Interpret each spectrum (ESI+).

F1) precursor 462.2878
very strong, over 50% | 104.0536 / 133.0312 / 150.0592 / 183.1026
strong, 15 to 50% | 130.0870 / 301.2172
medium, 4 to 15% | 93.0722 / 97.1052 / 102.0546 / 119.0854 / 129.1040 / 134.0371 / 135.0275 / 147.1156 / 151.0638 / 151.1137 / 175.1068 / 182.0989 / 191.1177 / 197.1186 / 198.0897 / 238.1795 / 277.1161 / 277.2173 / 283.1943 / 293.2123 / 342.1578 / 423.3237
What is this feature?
Tentative composition C23H44NO6S+. A better scan would help confirm this. Retention 234 s.
Annotated peaks: m/z 93.0722 C7H9+; m/z 102.0546 C4H8NO2+; m/z 104.0536 C4H10NS+; m/z 119.0854 C9H11+; m/z 130.0870 C6H12NO2+; m/z 133.0312 C5H9O2S+; m/z 135.0275 C8H7S+; m/z 150.0592 C5H12NO2S+; m/z 151.1137 C10H15O+; m/z 183.1026 C10H15O3+; m/z 197.1186 C11H17O3+; m/z 238.1795 C14H24NO2+; m/z 277.2173 C18H29O2+; m/z 283.1943 C16H27O4+; m/z 293.2123 C18H29O3+; m/z 301.2172 C20H29O2+

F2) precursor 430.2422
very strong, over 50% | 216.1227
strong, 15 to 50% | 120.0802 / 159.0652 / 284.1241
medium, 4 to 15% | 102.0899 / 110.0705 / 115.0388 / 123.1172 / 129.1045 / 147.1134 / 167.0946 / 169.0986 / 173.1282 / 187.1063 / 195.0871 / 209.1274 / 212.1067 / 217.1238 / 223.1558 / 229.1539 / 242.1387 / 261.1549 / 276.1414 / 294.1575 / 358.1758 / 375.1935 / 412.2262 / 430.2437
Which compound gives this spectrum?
Tentative composition C21H36NO8+. A better scan would help confirm this. Retention 202 s.
Annotated peaks: m/z 115.0388 C5H7O3+; m/z 120.0802 C8H10N+; m/z 123.1172 C9H15+; m/z 159.0652 C7H11O4+; m/z 195.0871 C7H15O6+; m/z 212.1067 C14H14NO+; m/z 216.1227 C10H18NO4+; m/z 223.1558 C10H23O5+; m/z 242.1387 C12H20NO4+; m/z 294.1575 C12H24NO7+; m/z 430.2437 C21H36NO8+ precursor

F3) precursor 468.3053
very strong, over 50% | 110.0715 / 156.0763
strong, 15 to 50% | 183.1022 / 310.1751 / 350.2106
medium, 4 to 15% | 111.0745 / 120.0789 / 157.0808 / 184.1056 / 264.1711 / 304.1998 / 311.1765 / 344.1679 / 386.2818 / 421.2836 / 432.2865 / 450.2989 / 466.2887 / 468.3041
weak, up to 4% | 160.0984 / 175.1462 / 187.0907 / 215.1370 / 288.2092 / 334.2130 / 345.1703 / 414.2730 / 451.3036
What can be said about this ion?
Tentative composition C24H42N3O6+. A better scan would help confirm this. Retention 229 s.
Annotated peaks: m/z 110.0715 C5H8N3+; m/z 156.0763 C6H10N3O2+; m/z 183.1022 C10H15O3+; m/z 264.1711 C14H22N3O2+; m/z 310.1751 C15H24N3O4+; m/z 386.2818 C23H36N3O2+ (loss of CH6O4); m/z 432.2865 C24H38N3O4+ (loss of 2 H2O); m/z 450.2989 C24H40N3O5+ (loss of H2O); m/z 468.3041 C24H42N3O6+ precursor

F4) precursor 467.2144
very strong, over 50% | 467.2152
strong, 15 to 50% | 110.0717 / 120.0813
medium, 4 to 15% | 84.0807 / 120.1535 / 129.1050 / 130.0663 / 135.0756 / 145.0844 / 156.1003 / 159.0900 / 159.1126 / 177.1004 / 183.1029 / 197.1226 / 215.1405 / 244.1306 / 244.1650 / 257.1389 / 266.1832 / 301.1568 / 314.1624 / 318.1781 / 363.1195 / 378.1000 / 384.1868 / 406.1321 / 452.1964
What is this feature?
Tentatively JBIR-94, COc1cc(CCC(=O)NCCCCNC(=O)CCc2ccc(O)c(OC)c2)ccc1O (C24H32N2O6, [M+Na]+). Another ion of the same compound would help confirm this. Retention 223 s.
Annotated peaks: m/z 84.0807 C5H10N+; m/z 120.0813 C8H10N+; m/z 130.0663 C9H8N+; m/z 135.0756 C4H11N2O3+; m/z 156.1003 C6H15NNaO2+; m/z 159.0900 C8H12N2Na+; m/z 159.1126 C7H15N2O2+; m/z 177.1004 C8H14N2NaO+; m/z 183.1029 C10H15O3+; m/z 244.1306 C13H19NNaO2+; m/z 363.1195 C20H20NaO5+; m/z 384.1868 C22H26NO5+ (loss of C2H6NNaO); m/z 467.2152 C24H32N2NaO6+ precursor

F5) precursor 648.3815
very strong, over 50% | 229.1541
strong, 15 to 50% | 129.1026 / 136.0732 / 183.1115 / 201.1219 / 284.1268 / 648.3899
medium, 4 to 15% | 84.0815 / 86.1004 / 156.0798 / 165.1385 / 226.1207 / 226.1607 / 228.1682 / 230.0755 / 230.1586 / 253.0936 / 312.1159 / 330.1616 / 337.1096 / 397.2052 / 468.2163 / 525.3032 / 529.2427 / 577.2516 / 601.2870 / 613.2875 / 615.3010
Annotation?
Fragments with one fitting formula: 84.0815 C5H10N+. Retention 202 s.

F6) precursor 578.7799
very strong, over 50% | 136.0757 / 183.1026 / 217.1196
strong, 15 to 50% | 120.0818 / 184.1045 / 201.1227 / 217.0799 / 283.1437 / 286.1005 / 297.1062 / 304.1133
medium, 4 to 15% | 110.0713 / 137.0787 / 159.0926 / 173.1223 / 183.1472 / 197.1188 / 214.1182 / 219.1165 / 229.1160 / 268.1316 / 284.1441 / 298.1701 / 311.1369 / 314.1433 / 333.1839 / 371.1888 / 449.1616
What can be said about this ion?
Fragments with one fitting formula: 120.0818 C8H10N+. Retention 205 s.

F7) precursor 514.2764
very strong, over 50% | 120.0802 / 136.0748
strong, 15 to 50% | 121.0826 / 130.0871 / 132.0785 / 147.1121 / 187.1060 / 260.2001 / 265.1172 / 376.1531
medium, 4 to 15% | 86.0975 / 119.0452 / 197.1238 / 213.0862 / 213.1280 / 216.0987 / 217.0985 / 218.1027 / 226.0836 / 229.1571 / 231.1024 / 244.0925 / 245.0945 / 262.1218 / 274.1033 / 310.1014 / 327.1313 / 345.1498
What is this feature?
Fragments with one fitting formula: 147.1121 C6H15N2O2+, 86.0975 C5H12N+. Retention 201 s.

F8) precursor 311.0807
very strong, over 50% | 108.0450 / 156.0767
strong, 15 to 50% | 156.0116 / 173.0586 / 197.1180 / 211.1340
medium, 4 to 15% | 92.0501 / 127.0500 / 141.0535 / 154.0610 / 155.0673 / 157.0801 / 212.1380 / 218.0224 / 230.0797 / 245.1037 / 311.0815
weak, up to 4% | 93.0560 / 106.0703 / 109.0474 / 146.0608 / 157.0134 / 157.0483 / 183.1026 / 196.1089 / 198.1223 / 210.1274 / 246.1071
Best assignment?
[M+H]+ of C12H14N4O4S, probably Sulfadimethoxine, COc1cc(NS(=O)(=O)c2ccc(N)cc2)nc(OC)n1. Retention 230 s.
Annotated peaks: m/z 92.0501 C6H6N+ (*c1ccc(N)cc1); m/z 108.0450 C6H6NO+; m/z 127.0500 C5H7N2O2+; m/z 154.0610 C6H8N3O2+ (*Nc1cc(OC)nc(OC)n1); m/z 156.0116 C6H6NO2S+ (*S(=O)(=O)c1ccc(N)cc1); m/z 156.0767 C6H10N3O2+ (*Nc1cc(OC)nc(OC)n1); m/z 245.1037 C12H13N4O2+ (loss of H2O2S); m/z 311.0815 C12H15N4O4S+ precursor
Chance of each structure for C12H14N4O4S [M+H]+: 0.76 Sulfadimethoxine, COc1cc(NS(=O)(=O)c2ccc(N)cc2)nc(OC)n1; 0.09 sulphamoprine, COc1cc(OC)nc(NS(=O)(=O)c2ccc(N)cc2)n1; 0.05 Sulfadoxine, COc1ncnc(NS(=O)(=O)c2ccc(N)cc2)c1OC; 0.10 other

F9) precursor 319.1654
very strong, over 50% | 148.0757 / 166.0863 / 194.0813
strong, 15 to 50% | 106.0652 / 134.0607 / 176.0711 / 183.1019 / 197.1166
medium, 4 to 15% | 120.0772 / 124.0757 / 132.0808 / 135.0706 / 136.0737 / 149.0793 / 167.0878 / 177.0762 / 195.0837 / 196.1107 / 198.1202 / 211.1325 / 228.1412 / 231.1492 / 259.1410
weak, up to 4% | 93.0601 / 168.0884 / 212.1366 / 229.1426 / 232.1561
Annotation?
C17H23N2O4+; most likely C17H22N2O4 as [M+H]+. No structure assigned. Retention 228 s.
Annotated peaks: m/z 106.0652 C7H8N+; m/z 124.0757 C7H10NO+; m/z 132.0808 C9H10N+; m/z 134.0607 C8H8NO+; m/z 148.0757 C9H10NO+; m/z 166.0863 C9H12NO2+; m/z 176.0711 C10H10NO2+; m/z 183.1019 C10H15O3+; m/z 194.0813 C10H12NO3+; m/z 197.1166 C11H17O3+; m/z 211.1325 C12H19O3+; m/z 228.1412 C15H18NO+ (loss of C2H5NO3); m/z 231.1492 C14H19N2O+ (loss of C3H4O3)

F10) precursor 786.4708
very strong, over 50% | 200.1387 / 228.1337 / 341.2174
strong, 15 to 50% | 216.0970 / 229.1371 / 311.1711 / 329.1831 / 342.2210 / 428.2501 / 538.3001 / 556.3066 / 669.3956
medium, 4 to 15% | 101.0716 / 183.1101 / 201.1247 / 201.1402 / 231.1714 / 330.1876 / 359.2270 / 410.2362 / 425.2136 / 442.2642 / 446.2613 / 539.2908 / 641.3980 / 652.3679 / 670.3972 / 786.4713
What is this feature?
C35H64N9O11+; most likely C35H63N9O11 as [M+H]+. No structure assigned. Retention 235 s.
Annotated peaks: m/z 101.0716 C4H9N2O+; m/z 201.1247 C9H17N2O3+; m/z 786.4713 C35H64N9O11+ precursor

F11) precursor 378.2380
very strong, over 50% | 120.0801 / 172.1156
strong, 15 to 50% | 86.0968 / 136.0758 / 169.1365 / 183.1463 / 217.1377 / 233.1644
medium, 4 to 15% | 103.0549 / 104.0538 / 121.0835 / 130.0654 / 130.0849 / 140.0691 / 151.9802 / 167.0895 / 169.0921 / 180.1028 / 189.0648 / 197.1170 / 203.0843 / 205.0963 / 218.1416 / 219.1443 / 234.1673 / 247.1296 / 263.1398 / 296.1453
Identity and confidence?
C20H32N3O4+; most likely C20H31N3O4 as [M+H]+. No structure assigned. A better scan would help confirm this. Retention 203 s.
Annotated peaks: m/z 86.0968 C5H12N+; m/z 103.0549 C8H7+; m/z 120.0801 C8H10N+; m/z 130.0654 C9H8N+; m/z 136.0758 C8H10NO+; m/z 180.1028 C10H14NO2+; m/z 203.0843 C11H11N2O2+; m/z 205.0963 C11H13N2O2+; m/z 233.1644 C14H21N2O+; m/z 263.1398 C14H19N2O3+
Chance of each structure for C20H31N3O4 [M+H]+: 0.19 Phe-Val-Ile, CCC(C)C(NC(=O)C(NC(=O)C(N)Cc1ccccc1)C(C)C)C(=O)O; 0.05 Phe-Ile-Val, CCC(C)C(NC(=O)C(N)Cc1ccccc1)C(=O)NC(C(=O)O)C(C)C; 0.04 Phe-Val-Leu, CC(C)CC(NC(=O)C(NC(=O)C(N)Cc1ccccc1)C(C)C)C(=O)O; 0.04 Val-Phe-Ile, CCC(C)C(NC(=O)C(Cc1ccccc1)NC(=O)C(N)C(C)C)C(=O)O; 0.68 other

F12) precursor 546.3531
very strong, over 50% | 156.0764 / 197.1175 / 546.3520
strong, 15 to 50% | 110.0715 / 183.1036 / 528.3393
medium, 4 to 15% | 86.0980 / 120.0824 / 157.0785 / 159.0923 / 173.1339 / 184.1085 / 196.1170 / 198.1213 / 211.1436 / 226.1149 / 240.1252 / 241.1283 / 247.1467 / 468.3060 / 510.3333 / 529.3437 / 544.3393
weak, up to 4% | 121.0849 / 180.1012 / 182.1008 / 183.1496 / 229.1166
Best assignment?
Tentative composition C30H48N3O6+. Retention 234 s.
Annotated peaks: m/z 86.0980 C5H12N+; m/z 110.0715 C5H8N3+; m/z 120.0824 C8H10N+; m/z 156.0764 C6H10N3O2+; m/z 159.0923 C10H11N2+; m/z 173.1339 C13H17+; m/z 183.1036 C10H15O3+; m/z 196.1170 C7H18NO5+; m/z 197.1175 C11H17O3+; m/z 211.1436 C11H19N2O2+; m/z 240.1252 C12H18NO4+; m/z 247.1467 C14H19N2O2+; m/z 468.3060 C24H42N3O6+ (loss of C6H6); m/z 510.3333 C30H44N3O4+ (loss of 2 H2O); m/z 546.3520 C30H48N3O6+ precursor

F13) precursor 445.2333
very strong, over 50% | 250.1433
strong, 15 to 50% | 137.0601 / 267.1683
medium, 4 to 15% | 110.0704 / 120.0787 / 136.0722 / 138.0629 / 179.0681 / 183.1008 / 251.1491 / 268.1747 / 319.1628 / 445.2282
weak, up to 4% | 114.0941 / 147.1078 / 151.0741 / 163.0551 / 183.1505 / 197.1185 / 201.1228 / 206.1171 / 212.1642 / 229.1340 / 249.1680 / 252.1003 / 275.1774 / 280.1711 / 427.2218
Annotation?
Tentatively JBIR-94, COc1cc(CCC(=O)NCCCCNC(=O)CCc2ccc(O)c(OC)c2)ccc1O (C24H32N2O6, [M+H]+). Likely class: Phenols. Retention 223 s.
Annotated peaks: m/z 137.0601 C8H9O2+; m/z 179.0681 C5H11N2O5+; m/z 183.1008 C10H15O3+; m/z 250.1433 C14H20NO3+; m/z 268.1747 C11H26NO6+
Chance of each structure for C24H32N2O6 [M+H]+: 0.63 JBIR-94, COc1cc(CCC(=O)NCCCCNC(=O)CCc2ccc(O)c(OC)c2)ccc1O; 0.37 other

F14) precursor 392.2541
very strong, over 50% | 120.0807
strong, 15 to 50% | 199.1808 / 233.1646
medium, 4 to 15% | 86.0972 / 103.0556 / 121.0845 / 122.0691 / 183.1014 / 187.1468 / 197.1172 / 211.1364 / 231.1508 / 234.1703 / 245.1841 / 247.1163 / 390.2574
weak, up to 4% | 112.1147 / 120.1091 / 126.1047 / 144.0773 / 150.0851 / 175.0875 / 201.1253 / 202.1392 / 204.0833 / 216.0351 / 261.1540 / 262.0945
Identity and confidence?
C21H34N3O4+; most likely C21H33N3O4 as [M+H]+. No structure assigned. Retention 224 s.
Annotated peaks: m/z 86.0972 C5H12N+; m/z 103.0556 C8H7+; m/z 120.0807 C8H10N+; m/z 187.1468 C9H19N2O2+; m/z 197.1172 C11H17O3+; m/z 199.1808 C11H23N2O+; m/z 231.1508 C14H19N2O+; m/z 233.1646 C14H21N2O+
Chance of each structure for C21H33N3O4 [M+H]+: 0.19 Phe-Leu-Ile, CCC(C)C(NC(=O)C(CC(C)C)NC(=O)C(N)Cc1ccccc1)C(=O)O; 0.15 Phe-Ile-Ile, CCC(C)C(NC(=O)C(NC(=O)C(N)Cc1ccccc1)C(C)CC)C(=O)O; 0.07 Phe-Leu-Leu, CC(C)CC(NC(=O)C(CC(C)C)NC(=O)C(N)Cc1ccccc1)C(=O)O; 0.06 Leu-Phe-Leu, CC(C)CC(N)C(=O)NC(Cc1ccccc1)C(=O)NC(CC(C)C)C(=O)O; 0.06 Phe-Ile-Leu, CCC(C)C(NC(=O)C(N)Cc1ccccc1)C(=O)NC(CC(C)C)C(=O)O; 0.47 other

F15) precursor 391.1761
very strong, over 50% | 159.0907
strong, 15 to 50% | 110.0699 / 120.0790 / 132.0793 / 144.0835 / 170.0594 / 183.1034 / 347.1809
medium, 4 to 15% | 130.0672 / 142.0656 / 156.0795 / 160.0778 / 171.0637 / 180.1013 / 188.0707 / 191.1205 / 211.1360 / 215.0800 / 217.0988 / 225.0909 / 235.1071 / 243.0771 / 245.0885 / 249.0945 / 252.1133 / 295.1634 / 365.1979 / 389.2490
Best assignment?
Tentatively H-trp-trp-oh, NC(Cc1c[nH]c2ccccc12)C(=O)NC(Cc1c[nH]c2ccccc12)C(=O)O or a related isomer (C22H22N4O3, [M+H]+). Likely class: Carboxylic acids and derivatives. Retention 213 s.
Annotated peaks: m/z 130.0672 C9H8N+; m/z 142.0656 C10H8N+; m/z 160.0778 C10H10NO+; m/z 183.1034 C10H15O3+; m/z 188.0707 C11H10NO2+; m/z 191.1205 C11H15N2O+; m/z 217.0988 C12H13N2O2+; m/z 235.1071 C12H15N2O3+; m/z 243.0771 C13H11N2O3+; m/z 249.0945 C17H13O2+; m/z 252.1133 C15H14N3O+
Chance of each structure for C22H22N4O3 [M+H]+: 0.53 H-trp-trp-oh, NC(Cc1c[nH]c2ccccc12)C(=O)NC(Cc1c[nH]c2ccccc12)C(=O)O; 0.03 NC(Cc1cc2ccccc2[nH]1)C(=O)NC(Cc1c[nH]c2ccccc12)C(=O)O (in silico); 0.44 other

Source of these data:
Organism or sample type: Mus musculus
Instrument: impact
Health: healthy
Material: caecum tissue
Method: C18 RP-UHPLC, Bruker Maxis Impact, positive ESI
Extract: methanol-water (1:1)
Study: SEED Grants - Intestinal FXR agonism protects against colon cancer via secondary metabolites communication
Keywords: SEED Grants, Mouse, GNPS, Metabolomics
